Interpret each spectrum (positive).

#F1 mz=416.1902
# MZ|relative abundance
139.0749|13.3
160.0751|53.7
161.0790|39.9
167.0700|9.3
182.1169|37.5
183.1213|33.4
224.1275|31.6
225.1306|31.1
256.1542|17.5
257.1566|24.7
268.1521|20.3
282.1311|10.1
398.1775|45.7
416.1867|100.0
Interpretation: The ion is C22H27N2O6+. The selected precursor is its M+1 isotope peak. RT 1.8 min.

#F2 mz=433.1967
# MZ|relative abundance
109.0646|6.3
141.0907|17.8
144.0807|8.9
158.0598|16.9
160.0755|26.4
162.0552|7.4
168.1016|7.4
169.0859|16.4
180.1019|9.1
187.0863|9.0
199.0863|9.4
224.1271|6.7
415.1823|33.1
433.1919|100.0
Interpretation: Fragments with one fitting formula: 144.0807 C10H10N+. No confident formula. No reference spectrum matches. RT 1.8 min.

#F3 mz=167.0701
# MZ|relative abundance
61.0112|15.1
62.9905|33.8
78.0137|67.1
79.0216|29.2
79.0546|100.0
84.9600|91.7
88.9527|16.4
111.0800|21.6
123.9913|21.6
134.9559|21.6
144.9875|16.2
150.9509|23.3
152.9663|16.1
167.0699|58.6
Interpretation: C9H11O3+; most likely C9H10O3 as [M+H]+. No structure assigned. Some main peaks are unassigned, so the spectrum may be mixed. RT 1.8 min.

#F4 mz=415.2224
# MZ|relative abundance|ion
75.0444|10.1|C3H7O2+
130.0648|14.3|C9H8N+
139.0750|15.6|C8H11O2+
158.0596|34.0|C10H8NO+
160.0754|67.2|C10H10NO+
167.0699|39.4|C9H11O3+
182.1170|50.6|C10H16NO2+
224.1277|49.5|C12H18NO3+
256.1535|28.9|C13H22NO4+
267.1484|20.1|C17H19N2O+
281.1275|33.4|C17H17N2O2+
311.1016|17.3|
397.1748|100.0|
415.2228|44.7|C23H31N2O5+ (precursor)
Interpretation: The ion is C23H31N2O5+. Class: Indoles and derivatives. This scan alone may not settle the call. RT 1.8 min.

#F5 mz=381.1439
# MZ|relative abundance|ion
79.0546|5.8|C6H7+
81.0703|5.4|C6H9+
97.0649|7.4|C6H9O+
109.0648|4.3|C7H9O+
125.0595|15.2|C7H9O2+
135.0438|5.4|C8H7O2+
153.0543|4.3|C8H9O3+
163.0388|5.5|C9H7O3+
169.0758|32.2|C11H9N2+
181.0492|8.6|C9H9O4+
275.1172|7.2|C18H15N2O+
303.1125|4.8|C19H15N2O2+ (loss of C2H6O3)
335.1388|7.6|C20H19N2O3+ (loss of CH2O2)
381.1439|100.0|C21H21N2O5+ (precursor)
Interpretation: C21H21N2O5+; most likely C21H20N2O5 as [M+H]+. No structure assigned. RT 1.8 min.

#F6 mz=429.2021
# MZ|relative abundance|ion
75.0446|10.8|C3H7O2+
124.0755|8.8|C7H10NO+
130.0651|16.0|C9H8N+
138.0911|9.9|C8H12NO+
146.0600|13.5|C9H8NO+
148.0390|26.6|C8H6NO2+
158.0597|15.6|C10H8NO+
176.0706|22.8|C10H10NO2+
220.0954|6.5|
224.1280|11.6|C12H18NO3+
234.1128|11.3|C13H16NO3+
284.1483|7.2|C14H22NO5+
397.1755|9.1|C22H25N2O5+ (loss of CH4O)
429.2019|100.0|C23H29N2O6+ (precursor)
Interpretation: Best ion formula, uncertain: C23H29N2O6+. RT 1.8 min.

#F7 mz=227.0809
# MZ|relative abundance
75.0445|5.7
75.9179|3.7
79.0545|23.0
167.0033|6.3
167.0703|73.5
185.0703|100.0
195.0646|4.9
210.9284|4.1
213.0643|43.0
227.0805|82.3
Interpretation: Mass differences fit C2H2O to 185.0703. Fragments with one fitting formula: 79.0545 C6H7+, 75.0445 C3H7O2+. No confident formula. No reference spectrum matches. RT 1.9 min.

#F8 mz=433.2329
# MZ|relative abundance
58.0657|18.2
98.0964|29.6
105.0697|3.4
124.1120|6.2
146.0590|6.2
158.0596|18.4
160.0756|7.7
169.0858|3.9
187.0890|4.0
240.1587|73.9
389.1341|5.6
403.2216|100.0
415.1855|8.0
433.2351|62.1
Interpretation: Mass differences fit CH2O to 403.2216. Fragments with one fitting formula: 124.1120 C8H14N+, 98.0964 C6H12N+, 58.0657 C3H8N+. Ranked ion formulas (unconfirmed): C23H33N2O6+, score 0.48. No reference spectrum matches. RT 1.9 min.

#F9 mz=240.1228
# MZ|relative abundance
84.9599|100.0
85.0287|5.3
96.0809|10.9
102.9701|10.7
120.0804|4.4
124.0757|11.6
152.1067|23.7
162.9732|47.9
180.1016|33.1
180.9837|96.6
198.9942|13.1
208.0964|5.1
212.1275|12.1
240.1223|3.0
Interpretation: Reads as inorganic or metal-containing ion. RT 1.9 min.

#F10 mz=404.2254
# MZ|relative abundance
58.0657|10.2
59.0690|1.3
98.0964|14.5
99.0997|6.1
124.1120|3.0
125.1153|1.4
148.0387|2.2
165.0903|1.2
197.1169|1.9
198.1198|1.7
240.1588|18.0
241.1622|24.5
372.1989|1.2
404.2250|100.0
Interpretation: C22H31N2O5+; most likely C22H30N2O5 as [M+H]+. No structure assigned. The selected precursor is its M+1 isotope peak. RT 1.9 min.

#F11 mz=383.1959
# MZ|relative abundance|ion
182.0836|3.2|
183.0915|18.1|C12H11N2+
195.0914|6.8|C13H11N2+
207.0914|3.8|C14H11N2+
213.1022|3.1|C13H13N2O+
221.1057|1.8|
249.1384|5.9|C17H17N2+
267.1482|15.1|C17H19N2O+
287.8578|1.7|
289.7063|2.1|
337.1479|2.2|
358.8418|1.8|
365.1855|36.7|C22H25N2O3+ (loss of H2O)
383.1966|100.0|C22H27N2O4+ (precursor)
Interpretation: C22H27N2O4+; most likely C22H26N2O4 as [M+H]+. No structure assigned. RT 1.9 min.

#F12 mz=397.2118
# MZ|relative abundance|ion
61.0115|2.7|
184.1122|12.8|C13H14N+
199.0857|6.1|C12H11N2O+
295.1075|4.7|C17H15N2O3+
322.9645|3.2|
337.1492|4.2|
365.1485|7.5|
397.2136|100.0|C23H29N2O4+ (precursor)
Interpretation: Best ion formula, uncertain: C23H29N2O4+. RT 2.0 min.

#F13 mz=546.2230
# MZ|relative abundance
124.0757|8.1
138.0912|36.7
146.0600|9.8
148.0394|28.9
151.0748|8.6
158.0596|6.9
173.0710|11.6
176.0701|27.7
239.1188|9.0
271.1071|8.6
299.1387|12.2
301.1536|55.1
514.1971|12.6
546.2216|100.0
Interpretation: Mass differences fit CH4O to 514.1971. Fragments with one fitting formula: 138.0912 C8H12NO+, 124.0757 C7H10NO+. Ranked ion formulas (unconfirmed): C26H38NNaO8P+, score 0.22. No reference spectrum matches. RT 2.0 min.

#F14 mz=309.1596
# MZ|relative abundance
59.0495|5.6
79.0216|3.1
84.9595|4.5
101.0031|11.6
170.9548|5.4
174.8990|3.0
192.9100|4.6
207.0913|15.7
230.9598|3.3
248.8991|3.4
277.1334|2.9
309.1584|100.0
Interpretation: Best ion formula, uncertain: C19H21N2O2+. RT 2.0 min.

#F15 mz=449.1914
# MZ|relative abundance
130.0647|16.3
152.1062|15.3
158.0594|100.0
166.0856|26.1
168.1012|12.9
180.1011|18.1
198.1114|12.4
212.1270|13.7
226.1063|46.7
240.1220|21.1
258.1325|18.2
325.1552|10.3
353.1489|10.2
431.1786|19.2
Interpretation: Ranked ion formulas (unconfirmed): C22H29N2O8+, score 0.86. Top candidate: [M+H]+ of C22H28N2O8. If C22H29N2O8+: fragment formulas: 353.1489 C20H21N2O4+, 325.1552 C19H21N2O3+, 258.1325 C12H20NO5+, 240.1220 C12H18NO4+, 226.1063 C11H16NO4+, 212.1270 C11H18NO3+, 198.1114 C10H16NO3+, 180.1011 C10H14NO2+, 168.1012 C9H14NO2+, 166.0856 C9H12NO2+, 158.0594 C10H8NO+, 152.1062 C9H14NO+, 130.0647 C9H8N+. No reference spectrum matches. RT 2.0 min.

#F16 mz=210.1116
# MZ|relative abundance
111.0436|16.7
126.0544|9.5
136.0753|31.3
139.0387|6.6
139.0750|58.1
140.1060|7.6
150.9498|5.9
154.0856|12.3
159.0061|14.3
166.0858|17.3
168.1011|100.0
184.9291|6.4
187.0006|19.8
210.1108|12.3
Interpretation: Mass differences fit C2H2O to 168.1011. Ranked ion formulas (unconfirmed): C11H16NO3+, score 0.35. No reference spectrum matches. RT 2.1 min.

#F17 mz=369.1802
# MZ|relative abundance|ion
75.0442|4.4|C3H7O2+
103.9613|4.3|
112.1299|3.9|
120.0441|14.4|C7H6NO+
130.0647|16.4|C9H8N+
148.0752|24.9|C9H10NO+
149.0066|4.3|
201.1813|4.2|
222.1113|19.5|C12H16NO3+
253.1316|11.3|C13H19NO4+•
291.1125|10.3|C18H15N2O2+ (loss of C3H10O2)
309.1221|15.4|C18H17N2O3+ (loss of C3H8O)
323.1401|4.9|C19H19N2O3+ (loss of C2H6O)
369.1804|100.0|C21H25N2O4+ (precursor)
Interpretation: Best ion formula, uncertain: C21H25N2O4+. RT 2.1 min.

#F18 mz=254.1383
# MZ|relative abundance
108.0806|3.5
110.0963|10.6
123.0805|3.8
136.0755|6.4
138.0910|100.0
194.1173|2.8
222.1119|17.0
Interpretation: Mass differences fit CH4O to 222.1119. Ranked ion formulas (unconfirmed): C13H20NO4+, score 0.86. If C13H20NO4+: fragment formulas: 222.1119 C12H16NO3+, 138.0910 C8H12NO+, 136.0755 C8H10NO+, 110.0963 C7H12N+. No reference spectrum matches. RT 2.1 min.

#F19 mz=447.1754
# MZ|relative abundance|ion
57.0341|13.2|C3H5O+
141.0543|58.1|C7H9O3+
144.0805|48.9|C10H10N+
148.0753|22.7|C9H10NO+
158.0597|27.1|C10H8NO+
168.0804|21.9|C12H10N+
178.0859|30.6|C10H12NO2+
200.1065|26.4|C13H14NO+
218.1169|20.2|C13H16NO2+
284.1124|26.9|C13H18NO6+
390.1535|25.2|C20H24NO7+ (loss of C2H3NO)
401.1718|19.4|C21H25N2O6+ (loss of CH2O2)
419.1801|38.8|C21H27N2O7+ (loss of CO)
447.1753|100.0|C22H27N2O8+ (precursor)
Interpretation: Best ion formula, uncertain: C22H27N2O8+. RT 2.1 min.

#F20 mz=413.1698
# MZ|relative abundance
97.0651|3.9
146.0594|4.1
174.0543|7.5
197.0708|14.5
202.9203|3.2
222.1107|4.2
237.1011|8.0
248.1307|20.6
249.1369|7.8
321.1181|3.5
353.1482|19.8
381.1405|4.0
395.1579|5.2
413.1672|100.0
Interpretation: Mass differences fit H2O to 395.1579, C2H4O2 to 353.1482. Fragments with one fitting formula: 97.0651 C6H9O+. Ranked ion formulas (unconfirmed): C14H29N4O8S+, score 0.15; C20H26N2NaO6+, score 0.08. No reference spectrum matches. RT 2.1 min.

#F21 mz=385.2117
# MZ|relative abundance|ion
130.0645|2.8|C9H8N+
144.0802|2.5|C10H10N+
156.0801|2.3|C11H10N+
160.0747|6.6|C10H10NO+
168.0796|2.2|
168.1009|2.3|C9H14NO2+
197.1066|15.8|C13H13N2+
249.1372|3.9|
251.1532|8.6|C17H19N2+
267.1487|5.9|C17H19N2O+
293.1633|3.8|C19H21N2O+ (loss of C3H8O3)
353.1841|9.8|C21H25N2O3+ (loss of CH4O)
367.1994|16.6|
385.2104|100.0|C22H29N2O4+ (precursor)
Interpretation: The ion is C22H29N2O4+. RT 2.1 min.

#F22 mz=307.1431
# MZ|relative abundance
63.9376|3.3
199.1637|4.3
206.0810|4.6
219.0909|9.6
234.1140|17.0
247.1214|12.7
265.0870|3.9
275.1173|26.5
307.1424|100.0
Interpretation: Mass differences fit CH4O to 275.1173, C2H4O2 to 247.1214. No confident formula. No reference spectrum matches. RT 2.1 min.

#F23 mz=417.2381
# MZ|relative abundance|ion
103.1367|4.1|
123.0804|7.0|C8H11O+
158.0602|26.8|C10H8NO+
160.0747|5.1|C10H10NO+
166.0862|8.3|C9H12NO2+
194.0817|5.9|C10H12NO3+
201.1020|8.9|C12H13N2O+
222.0754|4.2|C11H12NO4+
254.1020|9.7|C12H16NO5+
353.7060|4.4|
388.9274|4.8|
399.2275|66.5|C23H31N2O4+ (loss of H2O)
399.2792|5.1|
417.2393|100.0|C23H33N2O5+ (precursor)
Interpretation: Best ion formula, uncertain: C23H33N2O5+. RT 2.1 min.
Candidates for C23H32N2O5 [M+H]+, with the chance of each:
0.14 CCC1CN2CCC3(O)c4c(cccc4OC)NC3C2CC1C(=COC)C(=O)OC
0.86 other

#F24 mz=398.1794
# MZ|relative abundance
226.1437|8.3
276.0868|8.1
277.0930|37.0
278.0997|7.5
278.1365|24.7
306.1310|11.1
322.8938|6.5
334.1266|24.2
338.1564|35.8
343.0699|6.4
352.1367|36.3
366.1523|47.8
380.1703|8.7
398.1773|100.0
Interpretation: The ion is C22H25N2O5+. The selected precursor is its M+1 isotope peak. RT 2.1 min.

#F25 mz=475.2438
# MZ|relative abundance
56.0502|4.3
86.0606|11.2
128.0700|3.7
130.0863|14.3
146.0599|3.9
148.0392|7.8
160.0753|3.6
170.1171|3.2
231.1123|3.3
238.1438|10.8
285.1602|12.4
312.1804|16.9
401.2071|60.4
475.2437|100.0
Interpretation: Fragments with one fitting formula: 130.0863 C6H12NO2+, 86.0606 C4H8NO+, 56.0502 C3H6N+. Ranked ion formulas (unconfirmed): C25H35N2O7+, score 0.23. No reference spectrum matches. RT 2.2 min.

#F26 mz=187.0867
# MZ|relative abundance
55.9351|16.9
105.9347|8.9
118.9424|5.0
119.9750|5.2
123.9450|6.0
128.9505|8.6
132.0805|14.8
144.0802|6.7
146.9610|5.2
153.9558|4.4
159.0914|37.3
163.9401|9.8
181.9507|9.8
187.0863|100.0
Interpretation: C11H11N2O+; most likely C11H10N2O as [M+H]+. No structure assigned. RT 2.2 min.

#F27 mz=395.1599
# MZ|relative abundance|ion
123.0802|9.1|C8H11O+
135.0436|7.0|C8H7O2+
151.0750|13.2|C9H11O2+
163.0387|7.3|C9H7O3+
167.0701|4.9|C9H11O3+
169.0757|7.5|C11H9N2+
195.0647|27.4|C10H11O4+
275.1171|10.3|C18H15N2O+
277.1329|6.6|C18H17N2O+
303.1119|9.3|C19H15N2O2+ (loss of C3H8O3)
331.1073|5.2|C20H15N2O3+ (loss of C2H8O2)
335.1380|12.8|C20H19N2O3+ (loss of C2H4O2)
363.1325|9.9|C21H19N2O4+ (loss of CH4O)
395.1593|100.0|C22H23N2O5+ (precursor)
Interpretation: C22H23N2O5+; most likely C22H22N2O5 as [M+H]+. No structure assigned. RT 2.2 min.

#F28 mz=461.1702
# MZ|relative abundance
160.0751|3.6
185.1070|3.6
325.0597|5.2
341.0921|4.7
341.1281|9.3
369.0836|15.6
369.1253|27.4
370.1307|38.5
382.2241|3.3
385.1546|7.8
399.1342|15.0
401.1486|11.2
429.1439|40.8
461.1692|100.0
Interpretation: Mass differences fit CH4O to 429.1439, C2H4O2 to 401.1486. No confident formula. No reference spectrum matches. RT 2.3 min.

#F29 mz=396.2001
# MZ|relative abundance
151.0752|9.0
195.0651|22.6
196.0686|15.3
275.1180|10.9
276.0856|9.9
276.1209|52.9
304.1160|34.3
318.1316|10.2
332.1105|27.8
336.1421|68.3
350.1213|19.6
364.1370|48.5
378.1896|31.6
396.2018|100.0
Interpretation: Best ion formula, uncertain: C23H27N2O4+. The selected precursor is its M+1 isotope peak. RT 2.3 min.

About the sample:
MS platform: LTQ Orbitrap
Material: pure plant-isolated natural compound
Method: positive mode, LTQ Orbitrap
Run type: standard
Title: MSMS-Chooser-[PF017811-01]
Keywords: Natural Products, Plant isolated compounds, Pure compounds
